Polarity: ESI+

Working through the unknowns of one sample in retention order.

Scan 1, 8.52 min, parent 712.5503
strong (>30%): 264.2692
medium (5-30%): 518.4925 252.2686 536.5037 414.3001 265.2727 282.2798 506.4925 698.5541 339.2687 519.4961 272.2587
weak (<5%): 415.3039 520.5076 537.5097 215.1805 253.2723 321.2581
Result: Best ion formula, uncertain: C44H74NO6+. (p = 0.69).
Candidates for C44H73NO6 [M+H]+, with the chance of each: CCCCCC=CCC=CCCCCCCCC(=O)OC1CCC2(C)C(CCC3C2CC(O)C2(C)C(C(C)CCC(=O)NCC(=O)O)CCC32)C1 0.40 | other 0.60

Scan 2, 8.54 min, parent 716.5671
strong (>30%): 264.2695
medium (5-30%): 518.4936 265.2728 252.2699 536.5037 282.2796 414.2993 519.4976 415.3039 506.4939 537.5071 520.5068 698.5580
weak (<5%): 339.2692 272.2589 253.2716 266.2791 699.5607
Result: Precursor loses C6H12O6 to 536.5037. Probably HexCer 34:1;O3, C40H77NO9, as [M+H]+. (p = 0.70)

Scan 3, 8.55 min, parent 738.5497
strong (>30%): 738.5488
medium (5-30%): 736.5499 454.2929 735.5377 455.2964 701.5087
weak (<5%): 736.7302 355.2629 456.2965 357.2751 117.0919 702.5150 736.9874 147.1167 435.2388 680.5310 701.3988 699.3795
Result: Ion formula C40H77NNaO9+; adduct and structure open. Another ion of the same compound would help confirm this.

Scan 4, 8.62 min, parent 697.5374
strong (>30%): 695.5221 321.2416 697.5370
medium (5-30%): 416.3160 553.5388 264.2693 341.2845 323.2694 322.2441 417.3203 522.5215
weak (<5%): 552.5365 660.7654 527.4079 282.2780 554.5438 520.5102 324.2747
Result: Best ion formula, uncertain: C42H74NaO6+. This scan alone may not settle the call.

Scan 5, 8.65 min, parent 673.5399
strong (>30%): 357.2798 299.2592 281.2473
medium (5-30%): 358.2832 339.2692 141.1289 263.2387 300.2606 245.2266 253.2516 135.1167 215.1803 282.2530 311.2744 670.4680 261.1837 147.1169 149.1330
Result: Peaks explained: 357.2798 C24H37O2+, 299.2592 C18H35O3+. [M+H]+ of C42H72O6; a weak lead is CCCCCCCCC=CCCCCCCCC(=O)OC1CCC2(C)C(C1)CC(O)C1C2CC(O)C2(C)C(C(C)CCC(=O)O)CCC12 or something close to it. (p = 0.59)

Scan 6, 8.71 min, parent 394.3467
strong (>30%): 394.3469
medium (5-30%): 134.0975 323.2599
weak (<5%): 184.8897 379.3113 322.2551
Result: Assigned ions: 322.2551 C23H32N+, 134.0975 C9H12N+. Tentatively DODPA, CC(C)(C)CC(C)(C)c1ccc(Nc2ccc(C(C)(C)CC(C)(C)C)cc2)cc1 (C28H43N, [M+H]+). Likely class: Benzene and substituted derivatives. (p = 0.55).
Candidates for C28H43N [M+H]+, with the chance of each: DODPA, CC(C)(C)CC(C)(C)c1ccc(Nc2ccc(C(C)(C)CC(C)(C)C)cc2)cc1 0.55 | CCCCCC(C)(C)c1ccc(Nc2ccc(C(C)(C)CCCCC)cc2)cc1 0.10 | other 0.35

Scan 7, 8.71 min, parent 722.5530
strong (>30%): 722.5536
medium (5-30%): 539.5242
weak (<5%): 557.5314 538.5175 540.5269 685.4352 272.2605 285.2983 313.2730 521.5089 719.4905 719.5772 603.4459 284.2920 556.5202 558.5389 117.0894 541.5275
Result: Best ion formula, uncertain: C40H77NNaO8+. Another ion of the same compound would help confirm this.

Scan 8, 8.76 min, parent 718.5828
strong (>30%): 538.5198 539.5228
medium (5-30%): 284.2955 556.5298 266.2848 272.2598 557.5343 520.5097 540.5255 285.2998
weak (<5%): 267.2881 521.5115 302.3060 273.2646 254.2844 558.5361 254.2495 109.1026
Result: Precursor loses C6H10O5 to 556.5298, C6H12O6 to 538.5198. Main product ions: 556.5298 C34H70NO4+, 538.5198 C34H68NO3+, 284.2955 C18H38NO+. Probably HexCer 34:0;O3, C40H79NO9, as [M+H]+. (p = 0.77)

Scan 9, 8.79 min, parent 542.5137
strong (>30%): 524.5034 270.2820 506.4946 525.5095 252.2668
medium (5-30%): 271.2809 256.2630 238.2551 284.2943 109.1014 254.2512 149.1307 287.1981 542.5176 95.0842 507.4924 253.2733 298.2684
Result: Precursor loses H2O to 524.5034, 2 H2O to 506.4946. Best ion formula, uncertain: C33H68NO4+. This scan alone may not settle the call.

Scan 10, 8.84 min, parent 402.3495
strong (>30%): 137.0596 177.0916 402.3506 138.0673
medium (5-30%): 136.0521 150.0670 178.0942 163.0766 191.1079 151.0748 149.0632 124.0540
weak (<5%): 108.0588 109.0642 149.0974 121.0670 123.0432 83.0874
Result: Formula candidates: C23H49NO2P+ 0.08. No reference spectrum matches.

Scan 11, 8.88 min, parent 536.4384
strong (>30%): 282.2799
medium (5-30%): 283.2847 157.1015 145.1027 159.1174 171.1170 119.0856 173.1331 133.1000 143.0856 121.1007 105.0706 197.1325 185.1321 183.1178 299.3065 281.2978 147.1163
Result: Fragments with one fitting formula: 173.1331 C13H17+, 171.1170 C13H15+, 159.1174 C12H15+, 157.1015 C12H13+, 119.0856 C9H11+. Formula: undetermined. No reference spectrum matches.

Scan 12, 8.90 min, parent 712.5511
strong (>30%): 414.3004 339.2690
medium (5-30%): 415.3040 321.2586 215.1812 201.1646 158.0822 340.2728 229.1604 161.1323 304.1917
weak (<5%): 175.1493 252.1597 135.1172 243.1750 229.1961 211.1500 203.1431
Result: [M+H]+ of C44H73NO6; a weak lead is CCCCCC=CCC=CCCCCCCCC(=O)OC1CCC2(C)C(CCC3C2CC(O)C2(C)C(C(C)CCC(=O)NCC(=O)O)CCC32)C1 or something close to it. (p = 0.59).
Candidates for C44H73NO6 [M+H]+, with the chance of each: CCCCCC=CCC=CCCCCCCCC(=O)OC1CCC2(C)C(CCC3C2CC(O)C2(C)C(C(C)CCC(=O)NCC(=O)O)CCC32)C1 0.59 | other 0.41

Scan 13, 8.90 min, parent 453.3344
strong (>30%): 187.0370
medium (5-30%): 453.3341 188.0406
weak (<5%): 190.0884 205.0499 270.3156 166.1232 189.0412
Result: Best ion formula, uncertain: C28H46NaO3+. (p = 0.58).
Candidates for C28H46O3 [M+Na]+, with the chance of each: Cc1c(O)cc2c(c1C=O)OC(C)(CCCC(C)CCCC(C)CCCC(C)C)CC2 0.11 | Cc1cc(O)c(C=O)c2c1OC(C)(CCCC(C)CCCC(C)CCCC(C)C)CC2 0.10 | CC(=O)c1c(O)ccc2c1OC(C)(CCCC(C)CCCC(C)CCCC(C)C)CC2 0.06 | CC(=O)c1cc2c(cc1O)OC(C)(CCCC(C)CCCC(C)CCCC(C)C)CC2 0.04 | other 0.69

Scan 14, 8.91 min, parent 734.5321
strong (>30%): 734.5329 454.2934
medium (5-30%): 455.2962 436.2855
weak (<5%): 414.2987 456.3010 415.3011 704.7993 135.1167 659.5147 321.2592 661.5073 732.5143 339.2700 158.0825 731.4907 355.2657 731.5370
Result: Main product ions: 454.2934 C26H41NNaO4+, 414.2987 C24H41NNaO3+. [M+Na]+ of C44H73NO6; a weak lead is CCCCCC=CCC=CCCCCCCCC(=O)OC1CCC2(C)C(CCC3C2CC(O)C2(C)C(C(C)CCC(=O)NCC(=O)O)CCC32)C1 or something close to it. Likely class: Steroids and steroid derivatives. (p = 0.68).
Candidates for C44H73NO6 [M+Na]+, with the chance of each: CCCCCC=CCC=CCCCCCCCC(=O)OC1CCC2(C)C(CCC3C2CC(O)C2(C)C(C(C)CCC(=O)NCC(=O)O)CCC32)C1 0.68 | CCCCCC=CCC=CCCCCCCCC(=O)OC1CC2C(CCC3CC(O)CCC32C)C2CCC(C(C)CCC(=O)NCC(=O)O)C12C (in silico) 0.04 | other 0.28

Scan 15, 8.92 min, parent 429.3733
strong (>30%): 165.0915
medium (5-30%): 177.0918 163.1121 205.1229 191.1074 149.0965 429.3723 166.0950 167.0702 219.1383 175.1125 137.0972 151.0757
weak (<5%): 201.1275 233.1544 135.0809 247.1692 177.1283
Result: C29H49O2+; most likely C29H48O2 as [M+H]+. No structure assigned. Likely class: Prenol lipids. (p = 0.73).
Candidates for C29H48O2 [M+H]+, with the chance of each: C=C(C)CCCC(C)CCCC(C)CCCC1(C)CCc2c(C)c(O)c(C)c(C)c2O1 0.30 | C=C(C)C(CCC(C)CCCC(C)C)CCC1(C)CCc2c(C)c(O)c(C)c(C)c2O1 0.03 | other 0.67

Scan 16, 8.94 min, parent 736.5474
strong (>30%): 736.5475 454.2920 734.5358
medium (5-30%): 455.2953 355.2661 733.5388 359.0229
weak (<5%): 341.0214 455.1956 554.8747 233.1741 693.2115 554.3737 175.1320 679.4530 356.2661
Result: Best ion formula, uncertain: C44H75NNaO6+. Another ion of the same compound would help confirm this.

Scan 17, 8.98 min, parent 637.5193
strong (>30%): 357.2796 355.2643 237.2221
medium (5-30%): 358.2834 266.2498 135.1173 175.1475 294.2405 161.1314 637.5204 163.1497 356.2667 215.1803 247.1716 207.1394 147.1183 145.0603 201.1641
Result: Main product ions: 357.2796 C24H37O2+, 355.2643 C24H35O2+, 237.2221 C16H29O+, 135.1173 C10H15+. Best ion formula, uncertain: C42H69O4+. (p = 0.54)

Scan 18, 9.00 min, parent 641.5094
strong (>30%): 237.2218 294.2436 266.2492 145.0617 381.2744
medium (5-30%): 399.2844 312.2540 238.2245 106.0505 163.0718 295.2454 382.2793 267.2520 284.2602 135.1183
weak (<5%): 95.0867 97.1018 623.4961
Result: Fragments: 294.2436 C18H32NO2+, 266.2492 C17H32NO+, 237.2218 C16H29O+. C36H69N2O7+; most likely C36H68N2O7 as [M+H]+. No structure assigned. Likely class: Carboxylic acids and derivatives. (p = 1.00).
Candidates for C36H68N2O7 [M+H]+, with the chance of each: Topostin D (D640), CCCCCCCCCCCCCC(CC(=O)NCC(=O)NC(CO)C(=O)O)OC(=O)CCCCCCCCCCCC(C)C 0.21 | CC(C)CCCCCCCCCCCC(=O)OC(CCCCCCCCCCC(C)C)CC(=O)NCC(=O)NC(CO)C(=O)O 0.20 | NAGlySer 15:0/16:0, CCCCCCCCCCCCCCC(=O)OC(CCCCCCCC)CCCCCCC(=O)NCC(=O)NC(CO)C(=O)O 0.13 | other 0.46

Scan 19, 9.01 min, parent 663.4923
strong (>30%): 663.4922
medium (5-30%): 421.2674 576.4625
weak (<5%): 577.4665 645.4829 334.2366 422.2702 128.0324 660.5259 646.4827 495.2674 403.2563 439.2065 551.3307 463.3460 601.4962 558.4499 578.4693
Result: Precursor loses H2O to 645.4829. [M+Na]+ of C36H68N2O7; a weak lead is Topostin D (D640), CCCCCCCCCCCCCC(CC(=O)NCC(=O)NC(CO)C(=O)O)OC(=O)CCCCCCCCCCCC(C)C or something close to it. (p = 0.52).
Candidates for C36H68N2O7 [M+Na]+, with the chance of each: CC(C)CCCCCCCCCCCC(=O)OC(CCCCCCCCCCC(C)C)CC(=O)NCC(=O)NC(CO)C(=O)O 0.30 | Topostin D (D640), CCCCCCCCCCCCCC(CC(=O)NCC(=O)NC(CO)C(=O)O)OC(=O)CCCCCCCCCCCC(C)C 0.11 | NAGlySer 15:0/16:0, CCCCCCCCCCCCCCC(=O)OC(CCCCCCCC)CCCCCCC(=O)NCC(=O)NC(CO)C(=O)O 0.04 | CC(C)CCCCCCCCCCCC(CC(=O)NCC(=O)NC(CO)C(=O)O)OC(=O)CCCCCCCCCCC(C)C (in silico) 0.03 | other 0.52

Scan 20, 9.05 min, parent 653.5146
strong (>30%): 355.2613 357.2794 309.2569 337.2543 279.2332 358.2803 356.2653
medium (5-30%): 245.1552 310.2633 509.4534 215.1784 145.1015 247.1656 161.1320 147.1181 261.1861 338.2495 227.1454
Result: Best ion formula, uncertain: C42H69O5+. This scan alone may not settle the call.

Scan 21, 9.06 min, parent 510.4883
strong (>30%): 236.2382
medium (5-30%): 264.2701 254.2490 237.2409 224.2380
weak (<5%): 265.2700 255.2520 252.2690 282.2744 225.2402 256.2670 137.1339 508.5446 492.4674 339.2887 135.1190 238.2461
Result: Main product ions: 264.2701 C18H34N+, 236.2382 C16H30N+. Probably Cer 32:1;O2, C32H63NO3, as [M+H]+. (p = 0.84)

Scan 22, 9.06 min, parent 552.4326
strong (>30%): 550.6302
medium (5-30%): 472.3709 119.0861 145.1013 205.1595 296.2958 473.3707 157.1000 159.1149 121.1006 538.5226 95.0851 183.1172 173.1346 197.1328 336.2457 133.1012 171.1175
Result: Fragments with one fitting formula: 171.1175 C13H15+, 145.1013 C11H13+, 133.1012 C10H13+, 119.0861 C9H11+, 95.0851 C7H11+. Formula: undetermined. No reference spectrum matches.

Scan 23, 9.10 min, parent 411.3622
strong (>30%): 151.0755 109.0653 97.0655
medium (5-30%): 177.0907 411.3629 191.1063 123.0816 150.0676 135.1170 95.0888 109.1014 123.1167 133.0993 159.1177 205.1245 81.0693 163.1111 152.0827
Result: Ion formula C29H47O+; adduct and structure open. This scan alone may not settle the call.

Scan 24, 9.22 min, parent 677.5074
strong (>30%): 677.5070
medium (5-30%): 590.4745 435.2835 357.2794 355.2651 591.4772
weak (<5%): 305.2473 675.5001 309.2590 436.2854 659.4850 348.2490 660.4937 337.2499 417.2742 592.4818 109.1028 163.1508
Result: C37H70N2NaO7+; most likely C37H70N2O7 as [M+Na]+. No structure assigned. This scan alone may not settle the call. (p = 0.92).
Candidates for C37H70N2O7 [M+Na]+, with the chance of each: CC(C)CCCCCCCCCCCC(=O)OC(CCCCCCCCCCCC(C)C)CC(=O)NCC(=O)NC(CO)C(=O)O 0.43 | NAGlySer 15:0/17:0, CCCCCCCCCCCCCCC(=O)OC(CCCCCCCC)CCCCCCCC(=O)NCC(=O)NC(CO)C(=O)O 0.06 | CCCC(C)CCCCCCCCCC(CC(=O)NCC(=O)NC(CO)C(=O)O)OC(=O)CCCCCCCCCCCC(C)C 0.04 | other 0.47

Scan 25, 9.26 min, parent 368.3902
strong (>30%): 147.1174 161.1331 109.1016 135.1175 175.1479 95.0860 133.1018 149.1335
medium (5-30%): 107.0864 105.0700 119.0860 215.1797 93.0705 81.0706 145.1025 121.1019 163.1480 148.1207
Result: Best ion formula, uncertain: C24H50NO+. This scan alone may not settle the call.
